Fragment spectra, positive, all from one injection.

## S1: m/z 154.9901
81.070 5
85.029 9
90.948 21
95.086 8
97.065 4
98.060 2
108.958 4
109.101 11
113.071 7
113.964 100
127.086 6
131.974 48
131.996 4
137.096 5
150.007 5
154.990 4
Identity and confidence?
Probably not a sample metabolite as such: iron adduct ion, FeC4H7N2O+. Confidence 0.92. RT 3.0 min.

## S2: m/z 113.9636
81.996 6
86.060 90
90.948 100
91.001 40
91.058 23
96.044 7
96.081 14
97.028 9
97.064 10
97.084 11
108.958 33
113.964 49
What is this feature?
Unassigned. RT 3.1 min.

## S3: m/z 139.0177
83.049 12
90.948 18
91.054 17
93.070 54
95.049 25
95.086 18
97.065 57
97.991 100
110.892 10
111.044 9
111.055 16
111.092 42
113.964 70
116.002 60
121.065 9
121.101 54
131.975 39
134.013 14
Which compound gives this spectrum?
Not annotated. RT 3.1 min.

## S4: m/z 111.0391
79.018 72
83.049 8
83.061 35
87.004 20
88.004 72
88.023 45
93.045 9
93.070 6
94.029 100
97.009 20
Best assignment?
No annotation. RT 3.1 min.

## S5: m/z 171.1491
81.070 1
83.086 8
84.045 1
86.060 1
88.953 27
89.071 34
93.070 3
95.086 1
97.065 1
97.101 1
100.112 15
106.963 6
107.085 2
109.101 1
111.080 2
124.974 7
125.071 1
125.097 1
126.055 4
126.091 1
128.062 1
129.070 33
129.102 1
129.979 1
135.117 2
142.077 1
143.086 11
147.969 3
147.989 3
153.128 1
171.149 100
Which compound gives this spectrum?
C9H19N2O+; most likely C9H18N2O as [M+H]+. No structure assigned. RT 3.2 min.

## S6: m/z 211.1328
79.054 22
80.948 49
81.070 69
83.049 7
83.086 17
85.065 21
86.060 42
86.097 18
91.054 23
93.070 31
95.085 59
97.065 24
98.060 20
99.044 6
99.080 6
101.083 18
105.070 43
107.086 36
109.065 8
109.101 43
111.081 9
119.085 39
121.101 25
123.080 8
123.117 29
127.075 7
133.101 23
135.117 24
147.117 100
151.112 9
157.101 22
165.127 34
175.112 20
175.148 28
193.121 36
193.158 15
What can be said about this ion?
Precursor loses H2O to 193.121, CH2O2 to 165.127, 3 H2O to 157.101, CH2O2 + H2O to 147.117. Fragments with one fitting formula: 151.112 C10H15O+, 147.117 C11H15+, 135.117 C10H15+, 133.101 C10H13+, 127.075 C7H11O2+, 123.117 C9H15+, 121.101 C9H13+, 119.085 C9H11+, 111.081 C7H11O+, 109.101 C8H13+, 109.065 C7H9O+, 107.086 C8H11+, 105.070 C8H9+, 99.080 C6H11O+, 97.065 C6H9O+, 95.085 C7H11+, 93.070 C7H9+, 91.054 C7H7+, 86.097 C5H12N+, 85.065 C5H9O+, 83.086 C6H11+, 83.049 C5H7O+, 81.070 C6H9+, 79.054 C6H7+. Possible markers: 91.054 (benzyl or tropylium), 86.097 (leucine or isoleucine immonium). RT 3.2 min.

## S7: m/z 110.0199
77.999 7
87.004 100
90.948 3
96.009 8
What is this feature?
Probably not a sample metabolite as such: magnesium adduct ion, MgC2H4N3O+. This scan alone may not settle the call. Confidence 0.90. RT 3.3 min.

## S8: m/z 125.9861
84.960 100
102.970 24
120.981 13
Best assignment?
Probably not a sample metabolite as such: calcium adduct ion, CaC3H4NO2+. Confidence 0.65. RT 3.3 min.

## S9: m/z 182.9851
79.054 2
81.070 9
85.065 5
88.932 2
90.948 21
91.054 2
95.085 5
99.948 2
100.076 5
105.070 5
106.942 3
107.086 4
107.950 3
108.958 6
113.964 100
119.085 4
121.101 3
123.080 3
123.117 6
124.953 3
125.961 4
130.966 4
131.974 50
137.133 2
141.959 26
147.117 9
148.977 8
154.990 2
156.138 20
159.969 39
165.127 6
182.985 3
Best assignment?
Reads as inorganic or metal-containing ion. Confidence 0.80. RT 3.3 min.

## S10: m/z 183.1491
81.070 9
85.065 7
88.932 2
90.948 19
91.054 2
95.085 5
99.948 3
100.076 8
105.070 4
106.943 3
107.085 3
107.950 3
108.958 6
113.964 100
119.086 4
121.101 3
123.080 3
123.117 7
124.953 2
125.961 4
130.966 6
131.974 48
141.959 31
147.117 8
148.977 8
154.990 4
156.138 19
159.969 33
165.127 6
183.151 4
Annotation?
Best ion formula, uncertain: C10H19N2O+. Another ion of the same compound would help confirm this. Much of the strong signal is not assigned to this ion. RT 3.3 min.

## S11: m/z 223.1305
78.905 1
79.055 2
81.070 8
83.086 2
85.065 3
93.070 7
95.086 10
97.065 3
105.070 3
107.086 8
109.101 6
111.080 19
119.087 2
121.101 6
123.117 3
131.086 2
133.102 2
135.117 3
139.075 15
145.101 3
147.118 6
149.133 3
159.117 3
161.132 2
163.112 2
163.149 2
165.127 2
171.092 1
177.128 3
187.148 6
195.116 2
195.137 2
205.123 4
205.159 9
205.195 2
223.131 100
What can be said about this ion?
C11H20NaO3+; most likely C11H20O3 as [M+Na]+. No structure assigned. Another ion of the same compound would help confirm this. Confidence 0.80. RT 3.4 min.
Peak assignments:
223.131 precursor
195.137 C10H20NaO2+ (CO lost)
165.127 C11H17O+ (H3NaO2 lost)
163.112 C11H15O+ (H5NaO2 lost)
149.133 C11H17+ (H3NaO3 lost)
147.118 C11H15+ (H5NaO3 lost)
145.101 C11H13+ (H7NaO3 lost)
139.075 C8H11O2+ (C3H9NaO lost)
135.117 C10H15+ (CH5NaO3 lost)
133.102 C10H13+ (CH7NaO3 lost)
131.086 C10H11+ (CH9NaO3 lost)
123.117 C9H15+
121.101 C9H13+
111.080 C7H11O+
109.101 C8H13+
107.086 C8H11+
105.070 C8H9+
97.065 C6H9O+
95.086 C7H11+
93.070 C7H9+
85.065 C5H9O+
83.086 C6H11+
81.070 C6H9+
79.055 C6H7+

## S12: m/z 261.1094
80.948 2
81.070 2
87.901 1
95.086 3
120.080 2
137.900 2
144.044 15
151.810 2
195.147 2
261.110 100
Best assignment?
Fragments with one fitting formula: 120.080 C8H10N+, 95.086 C7H11+, 81.070 C6H9+. RT 3.5 min.

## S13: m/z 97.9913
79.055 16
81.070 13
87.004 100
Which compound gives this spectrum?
Probably not a sample metabolite as such: magnesium adduct ion, MgC2H4NS+. This scan alone may not settle the call. Confidence 0.89. RT 3.5 min.

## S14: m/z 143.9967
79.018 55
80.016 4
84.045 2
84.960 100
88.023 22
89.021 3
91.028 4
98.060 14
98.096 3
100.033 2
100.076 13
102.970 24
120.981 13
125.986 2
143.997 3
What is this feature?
Probably not a sample metabolite as such: calcium adduct ion, CaC3H6NO3+. Confidence 0.58. RT 3.6 min.

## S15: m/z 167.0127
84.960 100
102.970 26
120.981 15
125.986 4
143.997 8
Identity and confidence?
Reads as inorganic or metal-containing ion. Confidence 0.80. RT 3.6 min.

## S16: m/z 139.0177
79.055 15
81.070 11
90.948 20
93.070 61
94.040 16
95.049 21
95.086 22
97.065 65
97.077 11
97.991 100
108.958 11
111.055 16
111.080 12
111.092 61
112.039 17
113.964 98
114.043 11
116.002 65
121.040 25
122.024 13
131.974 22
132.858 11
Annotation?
Unknown. RT 3.6 min.

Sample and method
Source: Homo sapiens
MS platform: Q Exactive
Method: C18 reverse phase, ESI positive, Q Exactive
Material: tooth powder
Clinical group: no disease reported
Extract: methanol-water (1:1)
Study: phase2 1000 teeth
